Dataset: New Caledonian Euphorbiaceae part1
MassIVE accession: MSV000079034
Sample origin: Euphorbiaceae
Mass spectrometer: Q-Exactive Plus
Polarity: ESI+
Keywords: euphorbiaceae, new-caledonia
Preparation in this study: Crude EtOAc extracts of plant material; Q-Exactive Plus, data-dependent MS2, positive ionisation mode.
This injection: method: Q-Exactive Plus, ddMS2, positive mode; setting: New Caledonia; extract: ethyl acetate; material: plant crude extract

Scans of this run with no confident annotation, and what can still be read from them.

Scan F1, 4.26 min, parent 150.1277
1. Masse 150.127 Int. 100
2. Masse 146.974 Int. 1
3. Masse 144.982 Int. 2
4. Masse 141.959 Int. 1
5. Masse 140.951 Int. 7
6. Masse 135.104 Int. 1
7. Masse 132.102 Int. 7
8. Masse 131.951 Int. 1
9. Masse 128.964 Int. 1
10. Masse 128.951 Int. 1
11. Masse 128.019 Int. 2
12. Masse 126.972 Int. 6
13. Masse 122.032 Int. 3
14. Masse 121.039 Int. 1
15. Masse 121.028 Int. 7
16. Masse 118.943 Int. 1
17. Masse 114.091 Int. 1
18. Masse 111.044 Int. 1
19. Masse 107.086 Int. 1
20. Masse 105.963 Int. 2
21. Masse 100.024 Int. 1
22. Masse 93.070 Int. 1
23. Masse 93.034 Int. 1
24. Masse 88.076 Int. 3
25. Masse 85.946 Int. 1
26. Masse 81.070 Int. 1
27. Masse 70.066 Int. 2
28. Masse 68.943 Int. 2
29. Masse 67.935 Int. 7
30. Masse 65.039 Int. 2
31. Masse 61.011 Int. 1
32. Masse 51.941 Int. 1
Fragments with one fitting formula: 107.086 C8H11+, 93.070 C7H9+, 81.070 C6H9+, 70.066 C4H8N+, 65.039 C5H5+. No formula scored well. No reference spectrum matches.

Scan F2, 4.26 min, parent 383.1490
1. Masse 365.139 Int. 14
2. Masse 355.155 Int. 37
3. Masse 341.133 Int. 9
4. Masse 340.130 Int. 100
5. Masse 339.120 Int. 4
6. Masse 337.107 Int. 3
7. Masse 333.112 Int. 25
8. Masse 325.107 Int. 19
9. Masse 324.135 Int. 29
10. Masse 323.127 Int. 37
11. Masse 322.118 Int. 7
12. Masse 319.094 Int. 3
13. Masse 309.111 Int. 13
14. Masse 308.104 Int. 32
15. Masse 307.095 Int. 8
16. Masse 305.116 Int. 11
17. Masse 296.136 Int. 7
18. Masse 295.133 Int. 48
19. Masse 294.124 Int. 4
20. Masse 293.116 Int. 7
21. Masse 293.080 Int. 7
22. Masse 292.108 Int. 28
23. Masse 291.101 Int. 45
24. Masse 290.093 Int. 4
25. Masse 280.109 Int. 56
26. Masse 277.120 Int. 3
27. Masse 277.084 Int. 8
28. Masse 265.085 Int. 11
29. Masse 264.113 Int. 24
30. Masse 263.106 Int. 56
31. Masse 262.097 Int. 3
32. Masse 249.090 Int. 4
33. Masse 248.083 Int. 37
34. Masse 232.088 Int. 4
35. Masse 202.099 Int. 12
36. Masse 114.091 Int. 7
Fragments with one fitting formula: 114.091 C6H12NO+. No formula scored well. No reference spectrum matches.

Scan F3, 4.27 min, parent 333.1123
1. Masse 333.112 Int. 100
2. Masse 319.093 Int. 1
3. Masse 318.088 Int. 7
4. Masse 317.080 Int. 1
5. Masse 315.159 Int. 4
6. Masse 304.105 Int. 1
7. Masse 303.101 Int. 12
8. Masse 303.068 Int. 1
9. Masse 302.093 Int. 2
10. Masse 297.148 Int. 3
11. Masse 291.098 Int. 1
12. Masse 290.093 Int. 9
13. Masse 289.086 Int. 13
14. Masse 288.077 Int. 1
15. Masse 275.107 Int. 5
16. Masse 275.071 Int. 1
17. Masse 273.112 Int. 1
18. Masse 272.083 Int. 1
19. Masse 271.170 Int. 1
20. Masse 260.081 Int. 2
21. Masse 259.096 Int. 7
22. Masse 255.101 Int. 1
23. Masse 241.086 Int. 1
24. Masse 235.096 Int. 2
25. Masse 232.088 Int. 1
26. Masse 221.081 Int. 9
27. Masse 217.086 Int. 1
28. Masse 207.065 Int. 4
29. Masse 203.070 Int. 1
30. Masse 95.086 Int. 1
Fragments with one fitting formula: 95.086 C7H11+. No formula scored well. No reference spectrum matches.

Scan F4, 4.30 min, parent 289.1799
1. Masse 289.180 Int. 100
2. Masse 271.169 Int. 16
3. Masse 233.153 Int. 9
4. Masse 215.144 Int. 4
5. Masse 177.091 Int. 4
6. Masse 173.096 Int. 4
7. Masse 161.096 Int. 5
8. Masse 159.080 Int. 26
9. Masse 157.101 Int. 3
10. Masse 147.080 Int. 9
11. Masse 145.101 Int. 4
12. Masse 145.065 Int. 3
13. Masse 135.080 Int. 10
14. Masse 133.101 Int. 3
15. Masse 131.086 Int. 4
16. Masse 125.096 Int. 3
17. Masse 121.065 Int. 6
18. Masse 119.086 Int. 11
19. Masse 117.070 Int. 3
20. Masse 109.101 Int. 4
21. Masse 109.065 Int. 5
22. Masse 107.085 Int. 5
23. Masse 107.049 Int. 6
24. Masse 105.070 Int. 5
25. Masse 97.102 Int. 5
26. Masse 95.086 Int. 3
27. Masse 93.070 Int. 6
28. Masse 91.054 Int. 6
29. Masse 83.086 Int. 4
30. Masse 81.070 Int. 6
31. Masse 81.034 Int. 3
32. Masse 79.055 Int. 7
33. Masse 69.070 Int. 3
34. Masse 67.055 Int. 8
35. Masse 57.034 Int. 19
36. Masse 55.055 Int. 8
Fragments with one fitting formula: 157.101 C12H13+, 145.101 C11H13+, 135.080 C9H11O+, 131.086 C10H11+, 125.096 C8H13O+, 121.065 C8H9O+, 119.086 C9H11+, 117.070 C9H9+, 109.101 C8H13+, 109.065 C7H9O+, 107.085 C8H11+, 107.049 C7H7O+, 105.070 C8H9+, 97.102 C7H13+, 95.086 C7H11+, 93.070 C7H9+, 91.054 C7H7+, 83.086 C6H11+, 81.070 C6H9+, 81.034 C5H5O+, 79.055 C6H7+, 69.070 C5H9+, 67.055 C5H7+. No formula scored well. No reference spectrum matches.

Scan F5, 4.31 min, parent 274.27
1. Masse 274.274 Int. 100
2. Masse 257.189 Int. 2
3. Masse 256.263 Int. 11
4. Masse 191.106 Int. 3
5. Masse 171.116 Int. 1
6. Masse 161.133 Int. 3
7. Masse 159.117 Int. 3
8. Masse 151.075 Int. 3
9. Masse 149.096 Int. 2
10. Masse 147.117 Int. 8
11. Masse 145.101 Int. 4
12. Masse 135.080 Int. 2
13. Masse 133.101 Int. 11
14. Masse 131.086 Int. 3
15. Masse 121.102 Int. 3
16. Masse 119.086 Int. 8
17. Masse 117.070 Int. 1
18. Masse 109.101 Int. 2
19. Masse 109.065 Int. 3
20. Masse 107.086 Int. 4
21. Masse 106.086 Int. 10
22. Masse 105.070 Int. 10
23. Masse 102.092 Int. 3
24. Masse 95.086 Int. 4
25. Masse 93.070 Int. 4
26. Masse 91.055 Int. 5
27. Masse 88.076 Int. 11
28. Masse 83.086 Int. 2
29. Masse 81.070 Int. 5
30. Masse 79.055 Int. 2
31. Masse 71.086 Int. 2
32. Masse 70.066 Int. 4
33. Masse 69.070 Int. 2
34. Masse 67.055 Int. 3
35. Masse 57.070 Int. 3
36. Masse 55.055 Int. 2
Fragments with one fitting formula: 71.086 C5H11+, 70.066 C4H8N+, 69.070 C5H9+, 67.055 C5H7+, 57.070 C4H9+. No formula scored well. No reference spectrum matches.

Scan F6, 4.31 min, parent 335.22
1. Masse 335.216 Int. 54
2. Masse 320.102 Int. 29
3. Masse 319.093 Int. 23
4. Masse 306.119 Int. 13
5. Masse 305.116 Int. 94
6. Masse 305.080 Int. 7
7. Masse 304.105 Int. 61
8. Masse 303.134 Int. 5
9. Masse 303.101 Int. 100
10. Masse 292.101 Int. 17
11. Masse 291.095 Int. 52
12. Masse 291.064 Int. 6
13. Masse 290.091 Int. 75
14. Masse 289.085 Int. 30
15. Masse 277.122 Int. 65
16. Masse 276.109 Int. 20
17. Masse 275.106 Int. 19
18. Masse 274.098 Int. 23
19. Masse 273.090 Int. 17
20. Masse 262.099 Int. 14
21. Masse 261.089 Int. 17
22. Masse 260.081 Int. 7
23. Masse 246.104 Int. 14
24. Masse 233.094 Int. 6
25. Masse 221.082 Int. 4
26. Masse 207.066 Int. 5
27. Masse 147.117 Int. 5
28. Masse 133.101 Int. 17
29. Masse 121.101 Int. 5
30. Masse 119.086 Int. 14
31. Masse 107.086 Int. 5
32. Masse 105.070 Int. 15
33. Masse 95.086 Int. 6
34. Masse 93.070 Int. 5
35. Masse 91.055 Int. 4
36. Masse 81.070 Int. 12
Fragments with one fitting formula: 119.086 C9H11+, 105.070 C8H9+, 95.086 C7H11+, 93.070 C7H9+, 81.070 C6H9+. No formula scored well. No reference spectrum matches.

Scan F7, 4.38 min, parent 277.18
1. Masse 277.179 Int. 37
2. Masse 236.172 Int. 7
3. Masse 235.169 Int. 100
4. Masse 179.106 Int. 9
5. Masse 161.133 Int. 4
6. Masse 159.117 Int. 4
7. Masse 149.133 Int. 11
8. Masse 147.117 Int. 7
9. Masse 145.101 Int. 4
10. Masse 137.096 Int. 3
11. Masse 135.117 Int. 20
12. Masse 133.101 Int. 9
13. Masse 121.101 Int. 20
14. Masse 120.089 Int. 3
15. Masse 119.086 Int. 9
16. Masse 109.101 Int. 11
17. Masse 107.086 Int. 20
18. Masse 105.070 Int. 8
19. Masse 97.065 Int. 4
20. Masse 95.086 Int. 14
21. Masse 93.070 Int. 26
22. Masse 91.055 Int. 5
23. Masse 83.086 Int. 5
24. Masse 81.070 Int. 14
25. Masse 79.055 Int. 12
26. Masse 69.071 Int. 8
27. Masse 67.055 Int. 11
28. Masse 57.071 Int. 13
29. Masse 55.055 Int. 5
Fragments with one fitting formula: 149.133 C11H17+, 147.117 C11H15+, 135.117 C10H15+, 119.086 C9H11+, 109.101 C8H13+, 107.086 C8H11+, 105.070 C8H9+, 95.086 C7H11+, 93.070 C7H9+, 83.086 C6H11+, 81.070 C6H9+, 79.055 C6H7+, 69.071 C5H9+, 67.055 C5H7+, 55.055 C4H7+. No formula scored well. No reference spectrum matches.

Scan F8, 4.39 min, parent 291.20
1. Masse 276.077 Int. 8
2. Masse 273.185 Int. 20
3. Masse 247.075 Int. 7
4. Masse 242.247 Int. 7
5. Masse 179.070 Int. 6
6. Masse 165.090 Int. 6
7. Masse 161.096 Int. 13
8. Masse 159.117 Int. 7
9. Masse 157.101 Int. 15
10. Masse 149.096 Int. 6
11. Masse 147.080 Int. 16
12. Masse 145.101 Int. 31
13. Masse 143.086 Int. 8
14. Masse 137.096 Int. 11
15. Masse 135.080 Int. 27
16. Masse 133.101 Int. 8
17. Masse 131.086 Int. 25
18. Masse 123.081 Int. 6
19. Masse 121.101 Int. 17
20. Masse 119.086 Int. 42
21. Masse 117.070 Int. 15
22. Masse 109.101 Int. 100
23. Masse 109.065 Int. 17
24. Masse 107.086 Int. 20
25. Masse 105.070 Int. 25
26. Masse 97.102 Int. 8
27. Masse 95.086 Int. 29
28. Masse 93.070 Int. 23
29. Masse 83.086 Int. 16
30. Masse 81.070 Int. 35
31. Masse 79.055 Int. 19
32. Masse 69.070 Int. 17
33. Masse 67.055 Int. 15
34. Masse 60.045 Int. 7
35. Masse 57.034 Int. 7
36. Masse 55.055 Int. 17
Fragments with one fitting formula: 97.102 C7H13+, 83.086 C6H11+, 81.070 C6H9+, 79.055 C6H7+, 69.070 C5H9+, 67.055 C5H7+, 60.045 C2H6NO+, 57.034 C3H5O+, 55.055 C4H7+. No formula scored well. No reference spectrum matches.

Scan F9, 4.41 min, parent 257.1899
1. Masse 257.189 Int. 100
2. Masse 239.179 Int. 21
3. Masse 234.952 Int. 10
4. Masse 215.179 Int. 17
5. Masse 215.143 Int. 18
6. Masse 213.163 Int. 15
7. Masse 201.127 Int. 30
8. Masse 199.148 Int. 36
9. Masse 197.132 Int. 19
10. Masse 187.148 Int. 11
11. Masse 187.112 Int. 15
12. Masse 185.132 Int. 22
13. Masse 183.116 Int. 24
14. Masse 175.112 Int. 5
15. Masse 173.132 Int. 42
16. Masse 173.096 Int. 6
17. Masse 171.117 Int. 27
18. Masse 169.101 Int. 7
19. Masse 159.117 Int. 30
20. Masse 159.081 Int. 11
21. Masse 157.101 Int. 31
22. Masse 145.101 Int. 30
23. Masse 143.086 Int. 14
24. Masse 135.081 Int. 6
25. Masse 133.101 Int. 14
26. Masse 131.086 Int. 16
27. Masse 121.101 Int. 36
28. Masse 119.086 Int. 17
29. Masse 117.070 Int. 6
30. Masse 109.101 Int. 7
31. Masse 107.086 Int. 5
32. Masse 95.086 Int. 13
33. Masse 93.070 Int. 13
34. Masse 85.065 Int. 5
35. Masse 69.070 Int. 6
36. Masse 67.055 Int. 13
Fragments with one fitting formula: 171.117 C13H15+, 169.101 C13H13+, 159.117 C12H15+, 157.101 C12H13+, 145.101 C11H13+, 143.086 C11H11+, 135.081 C9H11O+, 131.086 C10H11+, 119.086 C9H11+, 117.070 C9H9+, 109.101 C8H13+, 107.086 C8H11+, 95.086 C7H11+, 93.070 C7H9+, 85.065 C5H9O+, 69.070 C5H9+, 67.055 C5H7+. No formula scored well. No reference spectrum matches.

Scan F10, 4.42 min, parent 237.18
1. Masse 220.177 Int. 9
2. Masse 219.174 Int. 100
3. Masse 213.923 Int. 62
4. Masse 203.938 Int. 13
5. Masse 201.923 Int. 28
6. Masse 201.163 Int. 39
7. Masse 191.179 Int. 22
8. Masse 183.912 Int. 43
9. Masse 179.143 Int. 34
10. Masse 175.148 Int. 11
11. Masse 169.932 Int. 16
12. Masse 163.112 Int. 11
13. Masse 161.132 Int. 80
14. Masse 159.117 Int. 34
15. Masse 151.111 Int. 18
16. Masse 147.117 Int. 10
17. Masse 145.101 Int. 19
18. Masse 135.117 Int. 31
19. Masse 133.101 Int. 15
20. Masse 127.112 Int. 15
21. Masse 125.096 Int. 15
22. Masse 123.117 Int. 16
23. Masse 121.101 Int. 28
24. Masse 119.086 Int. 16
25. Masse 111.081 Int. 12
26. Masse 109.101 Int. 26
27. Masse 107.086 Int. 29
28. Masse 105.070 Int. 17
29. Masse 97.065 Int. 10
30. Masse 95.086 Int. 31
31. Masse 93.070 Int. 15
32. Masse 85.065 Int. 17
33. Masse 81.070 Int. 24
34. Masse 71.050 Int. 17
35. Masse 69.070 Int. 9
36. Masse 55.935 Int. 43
No formula scored well. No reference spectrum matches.

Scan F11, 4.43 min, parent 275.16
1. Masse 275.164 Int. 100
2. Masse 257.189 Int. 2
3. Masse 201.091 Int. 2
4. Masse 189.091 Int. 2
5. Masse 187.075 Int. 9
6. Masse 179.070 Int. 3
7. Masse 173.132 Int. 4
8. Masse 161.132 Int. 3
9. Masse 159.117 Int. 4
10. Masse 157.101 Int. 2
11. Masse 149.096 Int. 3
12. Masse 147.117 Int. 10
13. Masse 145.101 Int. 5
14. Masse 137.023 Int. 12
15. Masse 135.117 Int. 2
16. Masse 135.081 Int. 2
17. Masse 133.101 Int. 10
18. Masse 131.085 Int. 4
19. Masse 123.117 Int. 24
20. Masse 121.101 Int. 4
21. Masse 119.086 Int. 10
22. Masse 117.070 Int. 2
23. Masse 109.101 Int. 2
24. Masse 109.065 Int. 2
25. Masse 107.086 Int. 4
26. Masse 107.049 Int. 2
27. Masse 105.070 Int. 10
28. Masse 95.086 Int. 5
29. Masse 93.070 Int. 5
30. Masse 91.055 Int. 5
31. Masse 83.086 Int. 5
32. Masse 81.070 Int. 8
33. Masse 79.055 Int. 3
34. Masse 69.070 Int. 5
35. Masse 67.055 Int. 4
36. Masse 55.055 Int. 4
Fragments with one fitting formula: 161.132 C12H17+, 149.096 C10H13O+, 147.117 C11H15+, 135.117 C10H15+, 135.081 C9H11O+, 123.117 C9H15+, 119.086 C9H11+, 109.101 C8H13+, 109.065 C7H9O+, 107.086 C8H11+, 107.049 C7H7O+, 105.070 C8H9+, 95.086 C7H11+, 93.070 C7H9+, 83.086 C6H11+, 81.070 C6H9+, 79.055 C6H7+, 69.070 C5H9+, 67.055 C5H7+, 55.055 C4H7+. No formula scored well. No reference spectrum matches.

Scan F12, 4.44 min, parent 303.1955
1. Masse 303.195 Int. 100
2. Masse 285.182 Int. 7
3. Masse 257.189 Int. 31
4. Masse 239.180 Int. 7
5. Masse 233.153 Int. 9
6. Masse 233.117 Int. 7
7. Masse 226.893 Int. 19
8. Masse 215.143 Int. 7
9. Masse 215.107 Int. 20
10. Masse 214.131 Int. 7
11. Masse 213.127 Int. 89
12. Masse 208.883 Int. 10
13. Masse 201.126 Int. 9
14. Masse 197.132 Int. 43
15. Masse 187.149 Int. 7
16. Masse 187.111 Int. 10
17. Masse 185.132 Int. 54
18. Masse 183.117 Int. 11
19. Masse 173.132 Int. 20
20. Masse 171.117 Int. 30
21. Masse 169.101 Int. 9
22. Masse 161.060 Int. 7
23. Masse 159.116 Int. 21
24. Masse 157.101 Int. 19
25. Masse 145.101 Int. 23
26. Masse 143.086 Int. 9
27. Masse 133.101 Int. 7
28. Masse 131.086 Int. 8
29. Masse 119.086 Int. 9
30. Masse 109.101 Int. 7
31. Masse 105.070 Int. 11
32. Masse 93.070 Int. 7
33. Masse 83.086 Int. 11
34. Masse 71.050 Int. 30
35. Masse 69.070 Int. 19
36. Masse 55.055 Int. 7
Fragments with one fitting formula: 173.132 C13H17+, 171.117 C13H15+, 169.101 C13H13+, 159.116 C12H15+, 157.101 C12H13+, 145.101 C11H13+, 143.086 C11H11+, 131.086 C10H11+, 119.086 C9H11+, 109.101 C8H13+, 105.070 C8H9+, 93.070 C7H9+, 83.086 C6H11+, 71.050 C4H7O+, 69.070 C5H9+, 55.055 C4H7+. No formula scored well. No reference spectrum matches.

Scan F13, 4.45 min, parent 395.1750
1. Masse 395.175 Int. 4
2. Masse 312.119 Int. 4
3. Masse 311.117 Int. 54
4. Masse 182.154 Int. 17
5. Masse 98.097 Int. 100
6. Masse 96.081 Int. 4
Fragments with one fitting formula: 98.097 C6H12N+. No formula scored well. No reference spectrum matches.

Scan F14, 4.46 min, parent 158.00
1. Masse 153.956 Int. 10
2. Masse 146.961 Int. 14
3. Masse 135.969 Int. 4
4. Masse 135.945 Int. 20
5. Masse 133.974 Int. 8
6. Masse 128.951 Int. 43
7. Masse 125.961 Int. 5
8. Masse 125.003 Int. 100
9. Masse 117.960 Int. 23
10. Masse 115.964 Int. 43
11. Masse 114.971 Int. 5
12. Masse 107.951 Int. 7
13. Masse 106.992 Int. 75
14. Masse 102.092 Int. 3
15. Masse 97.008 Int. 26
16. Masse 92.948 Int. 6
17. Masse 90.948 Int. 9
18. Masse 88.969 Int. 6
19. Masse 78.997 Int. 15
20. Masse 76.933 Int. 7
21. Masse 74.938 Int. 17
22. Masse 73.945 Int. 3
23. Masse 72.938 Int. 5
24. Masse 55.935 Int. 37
Likely inorganic or metal-containing ion. Estimated probability 0.80.

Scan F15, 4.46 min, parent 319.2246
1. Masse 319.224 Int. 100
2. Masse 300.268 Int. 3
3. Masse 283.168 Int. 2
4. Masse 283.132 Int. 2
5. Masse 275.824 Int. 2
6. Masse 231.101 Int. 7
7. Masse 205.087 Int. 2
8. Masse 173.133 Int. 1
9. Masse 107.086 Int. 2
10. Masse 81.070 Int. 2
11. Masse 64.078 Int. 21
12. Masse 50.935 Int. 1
Fragments with one fitting formula: 107.086 C8H11+, 81.070 C6H9+. No formula scored well. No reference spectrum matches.
